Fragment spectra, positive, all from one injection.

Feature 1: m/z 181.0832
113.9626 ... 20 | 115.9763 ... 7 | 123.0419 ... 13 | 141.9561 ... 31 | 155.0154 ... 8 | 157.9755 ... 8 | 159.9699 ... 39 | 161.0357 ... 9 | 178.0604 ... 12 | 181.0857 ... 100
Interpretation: Likely inorganic or metal-containing ion. This scan alone may not settle the call. Estimated probability 0.78. It comes off at 1.3 min.

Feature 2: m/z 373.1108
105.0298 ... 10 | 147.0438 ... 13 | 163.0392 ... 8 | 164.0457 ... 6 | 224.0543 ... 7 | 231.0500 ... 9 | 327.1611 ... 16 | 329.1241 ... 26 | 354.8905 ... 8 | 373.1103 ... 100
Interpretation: Tentative composition C14H22NaO10+. This scan alone may not settle the call. It comes off at 1.3 min.

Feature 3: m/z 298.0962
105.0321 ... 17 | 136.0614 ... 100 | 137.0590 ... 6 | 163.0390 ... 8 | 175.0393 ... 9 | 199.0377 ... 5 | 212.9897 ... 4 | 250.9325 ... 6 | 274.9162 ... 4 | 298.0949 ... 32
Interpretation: [M+H]+ of C11H15N5O3S, probably 5'-methylthioadenosine, CSCC1OC(n2cnc3c(N)ncnc32)C(O)C1O. Estimated probability 0.75. It comes off at 1.4 min.
Fragment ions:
- 136.0614 C5H6N5+ protonated adenine
- 137.0590 C8H9O2+ loss of C3H7N5OS
- 298.0949 C11H16N5O3S+ (precursor)
Possible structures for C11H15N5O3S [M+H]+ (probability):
- 5'-methylthioadenosine, CSCC1OC(n2cnc3c(N)ncnc32)C(O)C1O (75%)
- something else (25%)

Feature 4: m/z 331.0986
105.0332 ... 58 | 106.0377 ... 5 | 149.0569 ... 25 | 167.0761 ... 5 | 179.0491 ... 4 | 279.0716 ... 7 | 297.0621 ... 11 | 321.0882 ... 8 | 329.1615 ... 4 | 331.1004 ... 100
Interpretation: C12H20NaO9+; most likely C12H20O9 as [M+Na]+. No structure assigned. This ion alone may not settle the call. Estimated probability 0.88. It comes off at 1.4 min.
Fragment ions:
- 105.0332 C7H5O+
- 149.0569 C7H10NaO2+ loss of C5H10O7
- 279.0716 C10H15O9+ loss of C2H5Na
- 331.1004 C12H20NaO9+ (precursor)

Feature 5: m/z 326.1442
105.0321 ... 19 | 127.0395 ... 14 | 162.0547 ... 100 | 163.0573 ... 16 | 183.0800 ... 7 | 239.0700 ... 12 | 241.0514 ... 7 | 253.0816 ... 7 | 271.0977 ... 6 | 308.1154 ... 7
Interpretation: Tentative composition C12H24NO9+. This scan alone may not settle the call. Estimated probability 0.87. It comes off at 1.4 min.
Fragment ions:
- 105.0321 C7H5O+
- 127.0395 C6H7O3+ loss of C6H17NO6
- 162.0547 C9H8NO2+ loss of C3H16O7

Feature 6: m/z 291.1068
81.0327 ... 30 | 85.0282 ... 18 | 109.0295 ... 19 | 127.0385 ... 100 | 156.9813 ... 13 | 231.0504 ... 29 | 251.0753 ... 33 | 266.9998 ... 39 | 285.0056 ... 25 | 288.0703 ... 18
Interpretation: Tentative composition C12H19O8+. Estimated probability 0.63. It comes off at 1.4 min.
Fragment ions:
- 81.0327 C5H5O+
- 85.0282 C4H5O2+
- 109.0295 C6H5O2+ loss of C6H14O6
- 127.0385 C6H7O3+ loss of C6H12O5
- 231.0504 C9H11O7+ loss of C3H8O
- 251.0753 C9H15O8+ loss of C3H4
Possible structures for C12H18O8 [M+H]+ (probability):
- CC(=O)OC1C(O)OC2COC(C)OC2C1OC(C)=O (14%)
- something else (86%)

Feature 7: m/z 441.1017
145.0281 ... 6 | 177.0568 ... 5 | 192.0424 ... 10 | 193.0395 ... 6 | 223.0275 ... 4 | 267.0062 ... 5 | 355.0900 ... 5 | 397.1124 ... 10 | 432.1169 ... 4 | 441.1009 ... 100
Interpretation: Tentative composition C17H22NaO12+. This scan alone may not settle the call. It comes off at 1.4 min.

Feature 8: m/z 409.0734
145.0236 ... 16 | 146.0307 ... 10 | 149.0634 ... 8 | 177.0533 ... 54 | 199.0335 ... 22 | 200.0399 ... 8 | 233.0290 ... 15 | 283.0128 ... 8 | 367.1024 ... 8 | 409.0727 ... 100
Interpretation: Composition C16H18NaO11+; not identified further. This scan alone may not settle the call. It comes off at 1.5 min.

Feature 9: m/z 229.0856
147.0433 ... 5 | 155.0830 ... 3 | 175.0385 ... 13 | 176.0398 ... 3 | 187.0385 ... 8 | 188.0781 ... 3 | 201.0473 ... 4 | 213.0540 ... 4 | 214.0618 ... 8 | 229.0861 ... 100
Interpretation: Composition C14H13O3+; not identified further. It comes off at 1.5 min.

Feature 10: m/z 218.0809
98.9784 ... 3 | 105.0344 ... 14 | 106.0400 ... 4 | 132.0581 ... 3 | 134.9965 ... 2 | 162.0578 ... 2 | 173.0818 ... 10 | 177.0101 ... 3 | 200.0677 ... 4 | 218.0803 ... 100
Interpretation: C12H12NO3+; most likely C12H11NO3 as [M+H]+. No structure assigned. It comes off at 1.6 min.

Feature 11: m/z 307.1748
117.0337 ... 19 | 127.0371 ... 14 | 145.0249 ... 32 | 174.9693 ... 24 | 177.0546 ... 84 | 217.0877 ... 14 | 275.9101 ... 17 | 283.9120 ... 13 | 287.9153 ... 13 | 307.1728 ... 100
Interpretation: No annotation. It comes off at 1.6 min.

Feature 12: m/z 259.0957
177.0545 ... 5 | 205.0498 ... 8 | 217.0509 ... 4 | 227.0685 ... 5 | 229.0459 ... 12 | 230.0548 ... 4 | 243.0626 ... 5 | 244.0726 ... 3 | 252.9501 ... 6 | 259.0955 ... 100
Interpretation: Tentative composition C15H15O4+. It comes off at 1.6 min.

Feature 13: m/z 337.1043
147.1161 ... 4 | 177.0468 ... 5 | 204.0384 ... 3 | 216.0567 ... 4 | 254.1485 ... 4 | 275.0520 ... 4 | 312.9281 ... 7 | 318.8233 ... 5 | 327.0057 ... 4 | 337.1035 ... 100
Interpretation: Tentative composition C18H18NaO5+. This scan alone may not settle the call. It comes off at 1.6 min.

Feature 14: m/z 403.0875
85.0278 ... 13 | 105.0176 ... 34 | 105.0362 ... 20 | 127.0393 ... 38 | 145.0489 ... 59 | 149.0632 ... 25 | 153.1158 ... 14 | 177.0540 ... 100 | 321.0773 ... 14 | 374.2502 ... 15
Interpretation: Tentative composition C16H19O12+. This scan alone may not settle the call. Estimated probability 0.81. It comes off at 1.6 min.
Fragment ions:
- 85.0278 C4H5O2+
- 105.0176 C3H5O4+
- 127.0393 C6H7O3+
- 145.0489 C6H9O4+
- 177.0540 C10H9O3+

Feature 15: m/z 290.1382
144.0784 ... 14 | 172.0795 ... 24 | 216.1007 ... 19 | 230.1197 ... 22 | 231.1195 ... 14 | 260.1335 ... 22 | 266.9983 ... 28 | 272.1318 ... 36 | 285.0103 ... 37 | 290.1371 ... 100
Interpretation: Tentative composition C16H20NO4+. It comes off at 1.6 min.

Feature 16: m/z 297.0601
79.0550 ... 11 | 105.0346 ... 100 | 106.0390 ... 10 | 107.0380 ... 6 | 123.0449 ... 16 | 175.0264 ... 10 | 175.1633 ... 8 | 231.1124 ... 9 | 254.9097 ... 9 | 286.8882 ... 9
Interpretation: C13H13O8+; most likely C13H12O8 as [M+H]+. No structure assigned. This scan alone may not settle the call. Estimated probability 0.75. It comes off at 1.6 min.
Fragment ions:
- 79.0550 C6H7+
- 105.0346 C7H5O+ loss of C6H8O7
- 123.0449 C7H7O2+ loss of C6H6O6

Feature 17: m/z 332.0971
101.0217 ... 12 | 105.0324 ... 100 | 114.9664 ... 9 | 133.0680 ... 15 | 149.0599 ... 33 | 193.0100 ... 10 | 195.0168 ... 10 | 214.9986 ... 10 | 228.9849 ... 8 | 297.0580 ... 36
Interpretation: C13H18NO9+; most likely C13H14O9 as [M+NH4]+. No structure assigned. This scan alone may not settle the call. Estimated probability 0.93. It comes off at 1.6 min.
Fragment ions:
- 105.0324 C7H5O+
- 149.0599 C9H9O2+ loss of C4H9NO7
- 297.0580 C13H13O8+ loss of H2O + NH3
Possible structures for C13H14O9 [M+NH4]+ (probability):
- 2-benzoyloxy-3,4,5-trihydroxyhexanedioic acid, O=C(OC(C(=O)O)C(O)C(O)C(O)C(=O)O)c1ccccc1 (45%)
- O=C(OC(C(O)C(=O)O)C(O)C(O)C(=O)O)c1ccccc1 (in silico) (4%)
- something else (51%)

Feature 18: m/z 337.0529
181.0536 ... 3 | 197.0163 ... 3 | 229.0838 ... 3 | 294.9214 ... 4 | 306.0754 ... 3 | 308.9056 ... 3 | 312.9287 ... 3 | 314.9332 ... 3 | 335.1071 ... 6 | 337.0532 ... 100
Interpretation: Composition C13H14NaO9+; not identified further. This ion alone may not settle the call. It comes off at 1.7 min.

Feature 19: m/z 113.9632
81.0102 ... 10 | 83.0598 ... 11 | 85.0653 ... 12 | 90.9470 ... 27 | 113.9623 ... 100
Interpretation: Probably not a sample metabolite as such: iron adduct ion, FeC2H4NO+. This scan alone may not settle the call. Estimated probability 0.94. It comes off at 1.7 min.

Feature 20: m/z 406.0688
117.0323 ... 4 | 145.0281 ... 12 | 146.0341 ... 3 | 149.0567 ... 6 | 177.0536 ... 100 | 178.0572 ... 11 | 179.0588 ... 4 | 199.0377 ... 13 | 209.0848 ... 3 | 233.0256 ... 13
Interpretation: Ranked ion formulas (unconfirmed): C17H16N3O7S+ 0.21; C15H15F3N3O5S+ 0.09. It comes off at 1.7 min.

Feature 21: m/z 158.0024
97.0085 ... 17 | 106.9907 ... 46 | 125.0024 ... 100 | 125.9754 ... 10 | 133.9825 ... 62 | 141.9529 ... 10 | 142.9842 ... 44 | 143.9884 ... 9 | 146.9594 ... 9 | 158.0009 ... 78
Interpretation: Likely inorganic or metal-containing ion. Estimated probability 0.80. It comes off at 1.8 min.

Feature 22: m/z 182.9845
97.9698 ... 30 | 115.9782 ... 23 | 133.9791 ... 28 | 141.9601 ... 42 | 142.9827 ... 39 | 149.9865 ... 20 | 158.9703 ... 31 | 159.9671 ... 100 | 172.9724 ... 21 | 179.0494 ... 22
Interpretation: Likely inorganic or metal-containing ion. This scan alone may not settle the call. Estimated probability 0.78. It comes off at 1.8 min.

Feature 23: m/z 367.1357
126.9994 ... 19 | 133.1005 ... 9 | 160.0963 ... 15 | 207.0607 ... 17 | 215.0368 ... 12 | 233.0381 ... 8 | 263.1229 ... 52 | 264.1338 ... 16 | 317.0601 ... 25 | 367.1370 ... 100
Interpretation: Tentative composition C16H24NaO8+. This scan alone may not settle the call. It comes off at 1.9 min.

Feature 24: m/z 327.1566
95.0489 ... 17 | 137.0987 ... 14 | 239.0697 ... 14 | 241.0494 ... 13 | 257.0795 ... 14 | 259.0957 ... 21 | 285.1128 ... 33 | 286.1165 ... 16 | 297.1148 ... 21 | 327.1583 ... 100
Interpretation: Composition C20H23O4+; not identified further. This scan alone may not settle the call. It comes off at 1.9 min.

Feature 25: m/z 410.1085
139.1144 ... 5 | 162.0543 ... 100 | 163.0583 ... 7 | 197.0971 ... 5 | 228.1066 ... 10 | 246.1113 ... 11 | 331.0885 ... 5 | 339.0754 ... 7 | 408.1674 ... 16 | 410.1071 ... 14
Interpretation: Tentative composition C18H20NO10+. Estimated probability 0.60. It comes off at 2.0 min.
Fragment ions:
- 162.0543 C9H8NO2+
- 197.0971 C14H13O+
- 246.1113 C14H16NO3+ loss of C4H4O7
- 410.1071 C18H20NO10+ (precursor)

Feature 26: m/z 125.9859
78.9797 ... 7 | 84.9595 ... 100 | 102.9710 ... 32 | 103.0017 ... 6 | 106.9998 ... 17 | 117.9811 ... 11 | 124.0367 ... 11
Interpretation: Probably not a sample metabolite as such: calcium adduct ion, CaC3H4NO2+. Estimated probability 0.65. It comes off at 2.0 min.

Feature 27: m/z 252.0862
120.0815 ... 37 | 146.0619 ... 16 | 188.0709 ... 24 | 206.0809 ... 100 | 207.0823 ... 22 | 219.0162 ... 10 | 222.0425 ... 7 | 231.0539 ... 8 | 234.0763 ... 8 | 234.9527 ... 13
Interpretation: Tentatively n-carboxyacetyl-d-phenylalanine, O=C(O)CC(=O)NC(Cc1ccccc1)C(=O)O (C12H13NO5, [M+H]+). Likely class: Carboxylic acids and derivatives. Estimated probability 0.69. It comes off at 2.0 min.
Fragment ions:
- 120.0815 C8H10N+ loss of C4H4O5
- 188.0709 C11H10NO2+ loss of CH2O2 + H2O
- 206.0809 C11H12NO3+ loss of CH2O2
- 234.0763 C12H12NO4+ loss of H2O
Possible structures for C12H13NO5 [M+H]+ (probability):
- n-carboxyacetyl-d-phenylalanine, O=C(O)CC(=O)NC(Cc1ccccc1)C(=O)O (69%)
- something else (31%)

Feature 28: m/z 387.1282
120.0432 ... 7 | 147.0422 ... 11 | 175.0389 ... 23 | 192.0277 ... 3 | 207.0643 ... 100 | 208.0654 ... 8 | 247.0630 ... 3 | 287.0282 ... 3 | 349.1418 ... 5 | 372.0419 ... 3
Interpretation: C17H23O10+; most likely C17H22O10 as [M+H]+. No structure assigned. This scan alone may not settle the call. Estimated probability 0.78. It comes off at 2.0 min.
Fragment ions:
- 175.0389 C10H7O3+
- 207.0643 C11H11O4+ loss of C6H12O6

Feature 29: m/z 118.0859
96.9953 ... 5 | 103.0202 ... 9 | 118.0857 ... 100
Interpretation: Composition C5H12NO2+; not identified further. This scan alone may not settle the call. It comes off at 2.0 min.

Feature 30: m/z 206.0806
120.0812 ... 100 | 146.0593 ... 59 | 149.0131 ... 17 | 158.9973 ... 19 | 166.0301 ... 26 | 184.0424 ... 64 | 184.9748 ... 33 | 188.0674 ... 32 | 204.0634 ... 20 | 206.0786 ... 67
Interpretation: Losses from the precursor: C2H4O2 to 146.0593, C3H2O3 to 120.0812. It comes off at 2.0 min.

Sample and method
Organism or sample type: Citrus sinensis
MS platform: maXis 4G
Preparation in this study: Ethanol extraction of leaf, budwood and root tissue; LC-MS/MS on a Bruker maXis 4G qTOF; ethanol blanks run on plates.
Sample: extract: ethanol; genotype: rootstock Swingle; strain: Hamlin scion; health: Survivor; setting: orchard grove; material: Budwood; disease rating: 1
Data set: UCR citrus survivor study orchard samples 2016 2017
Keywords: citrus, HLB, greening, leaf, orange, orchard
